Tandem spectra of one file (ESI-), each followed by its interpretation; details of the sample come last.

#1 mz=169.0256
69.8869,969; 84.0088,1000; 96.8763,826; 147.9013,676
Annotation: The ion is C6H5N2O4-. Some main peaks are unassigned, so the spectrum may be mixed. Retention time: 15.4 min. Energy setting: 30.

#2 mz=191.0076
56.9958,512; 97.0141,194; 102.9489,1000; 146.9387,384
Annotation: The ion is C6H4N2NaO4-. This ion alone may not settle the call. Some main peaks are unassigned, so the spectrum may be mixed. Retention time: 14.8 min. Energy setting: 30.

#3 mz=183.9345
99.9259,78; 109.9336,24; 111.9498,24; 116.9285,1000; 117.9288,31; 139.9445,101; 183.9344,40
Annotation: Likely inorganic or metal-containing ion. Estimated probability 0.80. Retention time: 16.2 min. Energy setting: 30.

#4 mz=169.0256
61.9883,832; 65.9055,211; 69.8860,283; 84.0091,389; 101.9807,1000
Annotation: Tentative composition C6H5N2O4-. Some main peaks are unassigned, so the spectrum may be mixed. Retention time: 15.1 min. Energy setting: 30.

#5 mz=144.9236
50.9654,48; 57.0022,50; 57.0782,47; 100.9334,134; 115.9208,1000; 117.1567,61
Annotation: Probably not a sample metabolite as such: chromium adduct ion, CrCHO5-. Estimated probability 0.73. Retention time: 16.2 min. Energy setting: 30.

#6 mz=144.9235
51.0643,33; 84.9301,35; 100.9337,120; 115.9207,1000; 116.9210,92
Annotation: Likely inorganic or metal-containing ion. A better scan would help confirm this. Estimated probability 0.78. Retention time: 15.2 min. Energy setting: 30.

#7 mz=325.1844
133.0062,9; 143.1161,9; 155.8472,9; 159.1685,8; 172.1548,8; 183.0119,67 C8H7O3S-; 184.0200,19 C8H8O3S-•; 325.1843,1000 C18H29O3S- (precursor)
Annotation: Tentatively Dodecylbenzenesulfonic acid, CCCCCCCCCCCCc1ccc(S(=O)(=O)O)cc1 or a related isomer (C18H30O3S, [M-H]-). Estimated probability 0.61. Retention time: 15.3 min. Energy setting: 30.
Structure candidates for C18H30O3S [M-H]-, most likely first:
- Dodecylbenzenesulfonic acid, CCCCCCCCCCCCc1ccc(S(=O)(=O)O)cc1, p=0.61
- 4-dodecan-3-ylbenzenesulfonic acid, CCCCCCCCCC(CC)c1ccc(S(=O)(=O)O)cc1, p=0.07
- 2-dodecylbenzenesulfonic acid, CCCCCCCCCCCCc1ccccc1S(=O)(=O)O, p=0.03
- none of these, p=0.29

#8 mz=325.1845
55.0216,9; 108.8731,8; 139.8299,10; 183.0121,108 C8H7O3S-; 184.0725,9; 251.1639,8; 267.9685,9; 279.2335,10; 325.1844,1000 C18H29O3S- (precursor)
Annotation: Tentatively Dodecylbenzenesulfonic acid, CCCCCCCCCCCCc1ccc(S(=O)(=O)O)cc1 or a related isomer (C18H30O3S, [M-H]-). Estimated probability 0.52. Retention time: 14.8 min. Energy setting: 30.
Structure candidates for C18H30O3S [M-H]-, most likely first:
- Dodecylbenzenesulfonic acid, CCCCCCCCCCCCc1ccc(S(=O)(=O)O)cc1, p=0.52
- 4-dodecan-3-ylbenzenesulfonic acid, CCCCCCCCCC(CC)c1ccc(S(=O)(=O)O)cc1, p=0.08
- 2-dodecylbenzenesulfonic acid, CCCCCCCCCCCCc1ccccc1S(=O)(=O)O, p=0.05
- none of these, p=0.35

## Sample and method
Mass spectrometer: Thermo Scientific Q Exactive Plus
